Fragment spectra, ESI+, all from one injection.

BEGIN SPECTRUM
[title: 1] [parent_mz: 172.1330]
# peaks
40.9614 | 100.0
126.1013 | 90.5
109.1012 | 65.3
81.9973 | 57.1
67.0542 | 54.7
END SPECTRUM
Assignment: Composition C9H18NO2+; not identified further. Much of the strong signal is not assigned to this ion. Retention 546 s. Collision energy 50.

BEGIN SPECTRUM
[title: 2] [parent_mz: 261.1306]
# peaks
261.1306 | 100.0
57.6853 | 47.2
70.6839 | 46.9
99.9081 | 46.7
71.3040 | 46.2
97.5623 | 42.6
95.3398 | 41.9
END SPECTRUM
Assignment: Composition C10H22NaO6+; not identified further. Another ion of the same compound would help confirm this. Much of the strong signal is not assigned to this ion. Retention 546 s. Collision energy 50.

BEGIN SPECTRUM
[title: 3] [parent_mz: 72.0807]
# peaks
72.0807 | 100.0 <precursor>
55.0541 | 32.6 <C4H7+ (loss of NH3)>
44.0495 | 10.1 <C2H6N+ (loss of C2H4)>
44.5709 | 4.5
46.9348 | 4.5
68.8172 | 4.0
64.0346 | 3.8
END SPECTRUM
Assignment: Likely formula C4H9N ([M+H]+, ion C4H10N+). (p = 0.78). Retention 546 s. Collision energy 50.

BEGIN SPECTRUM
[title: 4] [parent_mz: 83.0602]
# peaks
42.0338 | 100.0 <C2H4N+ (loss of C2H3N)>
83.0604 | 30.7 <precursor>
42.5229 | 3.3
65.6193 | 3.2
80.1039 | 3.2
80.3170 | 3.1
45.7476 | 2.9
END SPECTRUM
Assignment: Composition C4H7N2+; not identified further. A better scan would help confirm this. (p = 0.97). Retention 546 s. Collision energy 50.

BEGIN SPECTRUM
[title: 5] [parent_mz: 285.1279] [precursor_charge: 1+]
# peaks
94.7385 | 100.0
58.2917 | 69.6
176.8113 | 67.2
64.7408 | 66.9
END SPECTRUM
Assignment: Composition C8H18N6NaO4+; not identified further. Another ion of the same compound would help confirm this. Much of the strong signal is not assigned to this ion. Retention 546 s. Collision energy 50.

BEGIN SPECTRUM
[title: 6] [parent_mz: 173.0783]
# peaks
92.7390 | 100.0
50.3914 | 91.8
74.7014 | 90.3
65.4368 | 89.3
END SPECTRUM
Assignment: Ion formula probably C6H14NaO4+. Another ion of the same compound would help confirm this. Much of the strong signal is not assigned to this ion. Retention 547 s. Collision energy 50.

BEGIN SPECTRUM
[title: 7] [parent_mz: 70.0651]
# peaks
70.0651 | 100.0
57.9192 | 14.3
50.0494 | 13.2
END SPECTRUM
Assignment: Composition C4H8N+; not identified further. Possibly formed in the source. Retention 547 s. Collision energy 50.

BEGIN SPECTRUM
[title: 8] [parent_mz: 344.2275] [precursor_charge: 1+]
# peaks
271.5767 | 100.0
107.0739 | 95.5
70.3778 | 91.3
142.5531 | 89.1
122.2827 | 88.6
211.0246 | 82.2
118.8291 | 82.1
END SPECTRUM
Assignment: Ion formula probably C14H34NO8+. A better scan would help confirm this. Much of the strong signal is not assigned to this ion. Retention 547 s. Collision energy 50.

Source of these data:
Source: Homo sapiens (uninfected)
MS platform: Thermo Orbitrap Exploris 240
Time: 8 h
Health: uninfected
Material: red blood cells
Dose: 41 µM
This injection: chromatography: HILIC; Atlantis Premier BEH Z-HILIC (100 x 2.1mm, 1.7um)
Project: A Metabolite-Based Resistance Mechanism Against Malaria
